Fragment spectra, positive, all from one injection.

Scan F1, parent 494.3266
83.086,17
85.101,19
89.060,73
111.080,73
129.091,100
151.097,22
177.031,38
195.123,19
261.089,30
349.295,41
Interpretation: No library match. No formula scored well. By mass alone: 151.097 C6H15O4+, 129.091 C7H13O2+, 111.080 C7H11O+, 89.060 C4H9O2+, 85.101 C6H13+, 83.086 C6H11+. Possible markers: 89.060 (polyethylene glycol unit). Retention 395 s.

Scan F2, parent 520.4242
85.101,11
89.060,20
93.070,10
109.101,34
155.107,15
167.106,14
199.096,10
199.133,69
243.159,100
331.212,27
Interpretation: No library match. No formula scored well. By mass alone: 155.107 C9H15O2+, 109.101 C8H13+, 93.070 C7H9+, 89.060 C4H9O2+, 85.101 C6H13+. Possible markers: 89.060 (polyethylene glycol unit). Retention 396 s.

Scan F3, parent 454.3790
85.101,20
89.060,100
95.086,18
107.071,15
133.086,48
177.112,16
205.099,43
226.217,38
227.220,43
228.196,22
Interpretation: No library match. No formula scored well. By mass alone: 133.086 C6H13O3+, 107.071 C4H11O3+, 95.086 C7H11+, 89.060 C4H9O2+, 85.101 C6H13+. Possible markers: 133.086 (polyethylene glycol unit), 89.060 (polyethylene glycol unit). Retention 396 s.

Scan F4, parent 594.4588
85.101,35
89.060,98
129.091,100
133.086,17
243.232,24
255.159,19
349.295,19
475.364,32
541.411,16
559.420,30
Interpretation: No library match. Tentative formulas, best first: C31H64NO9+ (score 0.26, explains 97%). Precursor loses H2O + NH3 to 559.420. By mass alone: 133.086 C6H13O3+, 129.091 C7H13O2+, 89.060 C4H9O2+, 85.101 C6H13+. Possible markers: 133.086 (polyethylene glycol unit), 89.060 (polyethylene glycol unit). Retention 397 s.

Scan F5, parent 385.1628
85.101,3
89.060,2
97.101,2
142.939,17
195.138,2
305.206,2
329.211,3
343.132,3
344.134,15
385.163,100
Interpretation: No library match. No formula scored well. Precursor loses SO3 to 305.206. By mass alone: 97.101 C7H13+, 89.060 C4H9O2+, 85.101 C6H13+. Retention 400 s.

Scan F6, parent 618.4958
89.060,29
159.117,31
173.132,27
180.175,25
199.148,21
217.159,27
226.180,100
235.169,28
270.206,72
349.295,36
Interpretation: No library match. Tentative formulas, best first: C34H68NO8+ (score 0.14, explains 100%). By mass alone: 173.132 C13H17+, 159.117 C12H15+, 89.060 C4H9O2+. Possible markers: 89.060 (polyethylene glycol unit). Retention 401 s.

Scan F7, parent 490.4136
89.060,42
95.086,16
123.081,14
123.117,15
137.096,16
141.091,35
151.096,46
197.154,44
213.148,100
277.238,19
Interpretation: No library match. No formula scored well. By mass alone: 141.091 C8H13O2+, 137.096 C9H13O+, 123.117 C9H15+, 123.081 C8H11O+, 95.086 C7H11+, 89.060 C4H9O2+. Possible markers: 89.060 (polyethylene glycol unit). Retention 401 s.

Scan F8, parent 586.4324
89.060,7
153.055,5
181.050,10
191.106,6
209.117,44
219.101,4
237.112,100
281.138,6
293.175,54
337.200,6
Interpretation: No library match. Tentative formulas, best first: C32H60NO8+ (score 0.52, explains 91%). The first would be C32H56O8 as [M+NH4]+. If C32H60NO8+: fragment formulas: 293.175 C17H25O4+, 281.138 C15H21O5+, 237.112 C13H17O4+, 209.117 C12H17O3+, 191.106 C12H15O2+, 181.050 C9H9O4+, 153.055 C8H9O3+. Retention 401 s.

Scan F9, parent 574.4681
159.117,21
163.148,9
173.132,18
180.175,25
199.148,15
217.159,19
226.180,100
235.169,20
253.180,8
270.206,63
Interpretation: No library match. Tentative formulas, best first: C32H64NO7+ (score 0.83, explains 100%). If C32H64NO7+: fragment formulas: 270.206 C15H28NO3+, 253.180 C15H25O3+, 235.169 C15H23O2+, 226.180 C13H24NO2+, 217.159 C15H21O+, 199.148 C15H19+, 180.175 C12H22N+, 173.132 C13H17+, 163.148 C12H19+, 159.117 C12H15+. Retention 403 s.

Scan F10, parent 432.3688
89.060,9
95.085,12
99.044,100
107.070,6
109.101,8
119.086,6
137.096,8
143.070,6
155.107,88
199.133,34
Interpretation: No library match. Tentative formulas, best first: C24H50NO5+ (score 0.84, explains 100%). The first would be C24H46O5 as [M+NH4]+. If C24H50NO5+: fragments: 199.133 C11H19O3+, 155.107 C9H15O2+, 143.070 C7H11O3+, 137.096 C9H13O+, 119.086 C9H11+, 109.101 C8H13+, 107.070 C4H11O3+, 99.044 C5H7O2+, 95.085 C7H11+. Retention 409 s.

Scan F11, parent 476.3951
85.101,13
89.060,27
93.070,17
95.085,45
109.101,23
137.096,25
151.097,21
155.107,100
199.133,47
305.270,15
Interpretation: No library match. Tentative formulas, best first: C26H54NO6+ (score 0.81, explains 97%). The first would be C26H50O6 as [M+NH4]+. If C26H54NO6+: assigned ions: 305.270 C17H37O4+, 199.133 C11H19O3+, 155.107 C9H15O2+, 151.097 C6H15O4+, 137.096 C9H13O+, 109.101 C8H13+, 95.085 C7H11+, 93.070 C7H9+, 85.101 C6H13+. Retention 411 s.

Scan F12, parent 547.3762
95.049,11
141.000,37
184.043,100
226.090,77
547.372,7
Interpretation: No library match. Tentative formulas, best first: C28H55N2O6S+ (score 0.17, explains 89%). By mass alone: 95.049 C6H7O+. Retention 411 s.

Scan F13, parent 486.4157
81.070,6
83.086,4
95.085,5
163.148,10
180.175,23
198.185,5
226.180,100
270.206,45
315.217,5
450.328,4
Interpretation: Ion formula probably C28H56NO5+. (p = 0.63). Retention 412 s.
Assigned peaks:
m/z 315.217 C17H31O5+
m/z 270.206 C15H28NO3+
m/z 226.180 C13H24NO2+
m/z 198.185 C12H24NO+
m/z 180.175 C12H22N+
m/z 163.148 C12H19+
m/z 95.085 C7H11+
m/z 83.086 C6H11+
m/z 81.070 C6H9+

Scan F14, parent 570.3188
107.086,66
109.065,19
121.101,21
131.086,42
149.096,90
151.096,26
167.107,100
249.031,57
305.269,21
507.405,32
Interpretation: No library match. Tentative formulas, best first: C29H49NO8P+ (score 0.37, explains 94%). By mass alone: 149.096 C10H13O+, 131.086 C10H11+, 121.101 C9H13+, 109.065 C7H9O+, 107.086 C8H11+. Retention 413 s.

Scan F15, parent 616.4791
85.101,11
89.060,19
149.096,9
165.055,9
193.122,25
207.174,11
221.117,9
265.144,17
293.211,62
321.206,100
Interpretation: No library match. Tentative formulas, best first: C34H66NO8+ (score 0.64, explains 97%). If C34H66NO8+: fragment formulas: 321.206 C19H29O4+, 293.211 C18H29O3+, 265.144 C15H21O4+, 221.117 C13H17O3+, 207.174 C14H23O+, 193.122 C12H17O2+, 165.055 C9H9O3+, 149.096 C10H13O+, 85.101 C6H13+. Retention 414 s.

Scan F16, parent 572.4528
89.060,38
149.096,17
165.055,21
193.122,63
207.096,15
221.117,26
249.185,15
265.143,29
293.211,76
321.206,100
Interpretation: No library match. No formula scored well. By mass alone: 149.096 C10H13O+, 89.060 C4H9O2+. Possible markers: 89.060 (polyethylene glycol unit). Retention 416 s.

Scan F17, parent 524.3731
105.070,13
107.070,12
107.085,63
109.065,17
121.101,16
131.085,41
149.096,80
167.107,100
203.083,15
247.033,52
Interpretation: Ion formula probably C33H50NO4+. (p = 0.56). Retention 417 s.
Assigned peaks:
m/z 167.107 C10H15O2+
m/z 149.096 C10H13O+
m/z 131.085 C10H11+
m/z 121.101 C9H13+
m/z 109.065 C7H9O+
m/z 107.085 C8H11+
m/z 107.070 C4H11O3+
m/z 105.070 C8H9+

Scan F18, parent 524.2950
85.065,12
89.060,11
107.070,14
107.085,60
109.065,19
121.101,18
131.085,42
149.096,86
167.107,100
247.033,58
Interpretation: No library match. No formula scored well. By mass alone: 149.096 C10H13O+, 131.085 C10H11+, 121.101 C9H13+, 109.065 C7H9O+, 107.085 C8H11+, 107.070 C4H11O3+, 89.060 C4H9O2+, 85.065 C5H9O+. Retention 418 s.

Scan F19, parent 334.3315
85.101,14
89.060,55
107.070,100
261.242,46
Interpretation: Tentatively 2-(2-pentadecoxyethoxy)ethanol, CCCCCCCCCCCCCCCOCCOCCO or a related isomer (C19H40O3, [M+NH4]+). (p = 0.52). Retention 418 s.
Assigned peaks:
m/z 261.242 C15H33O3+ loss of C4H11N
m/z 107.070 C4H11O3+
m/z 85.101 C6H13+
Ranked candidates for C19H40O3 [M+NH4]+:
0.30 2-(2-pentadecoxyethoxy)ethanol, CCCCCCCCCCCCCCCOCCOCCO
0.06 CC(C)CCCCCCCCCCCCOCCOCCO (in silico)
0.03 2-[2-(3,7,11-trimethyldodecoxy)ethoxy]ethanol, CC(C)CCCC(C)CCCC(C)CCOCCOCCO
0.61 something else

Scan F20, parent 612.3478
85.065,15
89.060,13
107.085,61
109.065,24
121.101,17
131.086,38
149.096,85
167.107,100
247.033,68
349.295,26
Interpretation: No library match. Tentative formulas, best first: C28H55NO11P+ (score 0.13, explains 100%). By mass alone: 149.096 C10H13O+, 131.086 C10H11+, 121.101 C9H13+, 109.065 C7H9O+, 107.085 C8H11+, 89.060 C4H9O2+, 85.065 C5H9O+. Retention 419 s.

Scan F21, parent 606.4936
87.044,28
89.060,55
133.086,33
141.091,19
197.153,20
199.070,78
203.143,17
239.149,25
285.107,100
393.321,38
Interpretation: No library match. No formula scored well. By mass alone: 141.091 C8H13O2+, 133.086 C6H13O3+, 89.060 C4H9O2+, 87.044 C4H7O2+. Possible markers: 133.086 (polyethylene glycol unit), 89.060 (polyethylene glycol unit). Retention 420 s.

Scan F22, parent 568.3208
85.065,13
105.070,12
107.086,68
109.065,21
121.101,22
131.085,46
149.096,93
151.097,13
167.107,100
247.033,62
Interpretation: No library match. No formula scored well. By mass alone: 151.097 C6H15O4+, 149.096 C10H13O+, 131.085 C10H11+, 121.101 C9H13+, 109.065 C7H9O+, 107.086 C8H11+, 105.070 C8H9+, 85.065 C5H9O+. Retention 420 s.

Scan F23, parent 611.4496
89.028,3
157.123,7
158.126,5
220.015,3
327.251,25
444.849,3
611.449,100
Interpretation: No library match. Tentative formulas, best first: C33H64NaO8+ (score 0.21, explains 61%). By mass alone: 157.123 C9H17O2+. Retention 421 s.

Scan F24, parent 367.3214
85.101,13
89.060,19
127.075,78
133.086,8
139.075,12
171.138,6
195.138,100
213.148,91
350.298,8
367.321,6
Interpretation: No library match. Tentative formulas, best first: C23H43O3+ (score 0.77, explains 84%). If C23H43O3+: fragment formulas: 213.148 C12H21O3+, 195.138 C12H19O2+, 171.138 C10H19O2+, 139.075 C8H11O2+, 127.075 C7H11O2+, 85.101 C6H13+. Retention 421 s.

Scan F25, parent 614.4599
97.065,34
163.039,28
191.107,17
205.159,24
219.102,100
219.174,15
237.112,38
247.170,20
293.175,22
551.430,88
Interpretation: Ion C34H64NO8+, likely [M+NH4]+ of C34H60O8; structure open. (p = 0.82). Retention 421 s.
Assigned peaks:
m/z 551.430 C33H59O6+ loss of CH5NO2
m/z 293.175 C17H25O4+
m/z 247.170 C16H23O2+
m/z 237.112 C13H17O4+
m/z 219.174 C15H23O+
m/z 219.102 C13H15O3+
m/z 205.159 C14H21O+
m/z 191.107 C12H15O2+
m/z 163.039 C9H7O3+
m/z 97.065 C6H9O+

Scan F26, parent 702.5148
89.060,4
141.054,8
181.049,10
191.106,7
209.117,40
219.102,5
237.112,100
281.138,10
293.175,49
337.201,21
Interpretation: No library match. Tentative formulas, best first: C38H72NO10+ (score 0.82, explains 96%). If C38H72NO10+: main product ions: 337.201 C19H29O5+, 293.175 C17H25O4+, 281.138 C15H21O5+, 237.112 C13H17O4+, 219.102 C13H15O3+, 209.117 C12H17O3+, 191.106 C12H15O2+, 181.049 C9H9O4+, 141.054 C7H9O3+. Retention 424 s.

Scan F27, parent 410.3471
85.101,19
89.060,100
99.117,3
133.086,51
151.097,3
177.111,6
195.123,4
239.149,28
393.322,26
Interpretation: Tentatively 2-[2-[2-[2-(2-undecoxyethoxy)ethoxy]ethoxy]ethoxy]ethanol, CCCCCCCCCCCOCCOCCOCCOCCOCCO or a related isomer (C21H44O6, [M+NH4]+). Class: Organooxygen compounds. (p = 0.66). Retention 424 s.
Assigned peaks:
m/z 393.322 C21H45O6+ loss of NH3
m/z 239.149 C10H23O6+
m/z 85.101 C6H13+
Ranked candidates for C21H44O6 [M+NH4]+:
0.66 2-[2-[2-[2-(2-undecoxyethoxy)ethoxy]ethoxy]ethoxy]ethanol, CCCCCCCCCCCOCCOCCOCCOCCOCCO
0.05 CC(C)CCCCCCCCOCCOCCOCCOCCOCCO
0.29 something else

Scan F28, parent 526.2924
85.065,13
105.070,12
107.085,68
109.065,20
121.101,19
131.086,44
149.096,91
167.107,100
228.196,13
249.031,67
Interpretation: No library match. Tentative formulas, best first: C27H45NO7P+ (score 0.80, explains 100%). The first would be C27H44NO7P as [M+H]+. If C27H45NO7P+: fragments: 249.031 C12H10O4P+, 228.196 C13H26NO2+, 167.107 C10H15O2+, 149.096 C10H13O+, 131.086 C10H11+, 121.101 C9H13+, 109.065 C7H9O+, 107.085 C8H11+, 105.070 C8H9+, 85.065 C5H9O+. Retention 424 s.

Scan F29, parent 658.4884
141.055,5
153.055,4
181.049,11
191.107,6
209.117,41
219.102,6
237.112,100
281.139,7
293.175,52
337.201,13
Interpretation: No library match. Tentative formulas, best first: C36H68NO9+ (score 0.82, explains 100%). If C36H68NO9+: assigned ions: 337.201 C19H29O5+, 293.175 C17H25O4+, 281.139 C15H21O5+, 237.112 C13H17O4+, 219.102 C13H15O3+, 209.117 C12H17O3+, 191.107 C12H15O2+, 181.049 C9H9O4+, 141.055 C7H9O3+. Retention 425 s.

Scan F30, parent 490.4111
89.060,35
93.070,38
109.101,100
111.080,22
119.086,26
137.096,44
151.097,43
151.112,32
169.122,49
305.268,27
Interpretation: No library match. Tentative formulas, best first: C27H56NO6+ (score 0.63, explains 100%). The first would be C27H52O6 as [M+NH4]+. If C27H56NO6+: fragment formulas: 305.268 C17H37O4+, 169.122 C10H17O2+, 151.112 C10H15O+, 151.097 C6H15O4+, 137.096 C9H13O+, 119.086 C9H11+, 111.080 C7H11O+, 109.101 C8H13+, 93.070 C7H9+. Retention 427 s.

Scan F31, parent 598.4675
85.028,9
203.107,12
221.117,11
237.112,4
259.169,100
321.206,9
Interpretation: Ion formula probably C34H64NO7+. This scan alone may not settle the call. (p = 0.73). Retention 428 s.
Assigned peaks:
m/z 321.206 C19H29O4+
m/z 259.169 C17H23O2+
m/z 221.117 C13H17O3+
m/z 203.107 C13H15O2+
m/z 85.028 C4H5O2+

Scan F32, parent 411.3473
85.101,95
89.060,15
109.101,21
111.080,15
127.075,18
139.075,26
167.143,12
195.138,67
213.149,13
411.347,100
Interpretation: Ion formula probably C25H47O4+. (p = 0.67). Retention 429 s.
Assigned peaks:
m/z 411.347 precursor
m/z 213.149 C12H21O3+
m/z 195.138 C12H19O2+
m/z 167.143 C11H19O+
m/z 139.075 C8H11O2+
m/z 127.075 C7H11O2+
m/z 111.080 C7H11O+
m/z 109.101 C8H13+
m/z 85.101 C6H13+

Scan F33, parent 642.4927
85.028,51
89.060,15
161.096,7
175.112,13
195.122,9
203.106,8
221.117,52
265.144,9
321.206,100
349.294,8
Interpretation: Ion C36H68NO8+, likely [M+NH4]+ of C36H64O8; structure open. (p = 0.82). Retention 429 s.
Assigned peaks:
m/z 349.294 C19H41O5+
m/z 321.206 C19H29O4+
m/z 265.144 C15H21O4+
m/z 221.117 C13H17O3+
m/z 203.106 C13H15O2+
m/z 195.122 C8H19O5+
m/z 175.112 C12H15O+
m/z 161.096 C11H13O+
m/z 85.028 C4H5O2+

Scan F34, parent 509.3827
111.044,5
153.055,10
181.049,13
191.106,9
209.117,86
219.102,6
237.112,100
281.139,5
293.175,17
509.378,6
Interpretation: Ion formula probably C30H53O6+. (p = 0.84). Retention 432 s.
Assigned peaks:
m/z 293.175 C17H25O4+
m/z 281.139 C15H21O5+
m/z 237.112 C13H17O4+
m/z 219.102 C13H15O3+
m/z 209.117 C12H17O3+
m/z 191.106 C12H15O2+
m/z 181.049 C9H9O4+
m/z 153.055 C8H9O3+
m/z 111.044 C6H7O2+

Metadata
Source given for the study: environmental samples
Instrument: Q Exactive
Material: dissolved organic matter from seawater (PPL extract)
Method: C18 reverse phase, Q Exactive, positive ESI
Extract: solid phase extraction (PPL), methanol
Title: Lab ETNP 2017 and 2018
Tags: DOM, marine metabolomes
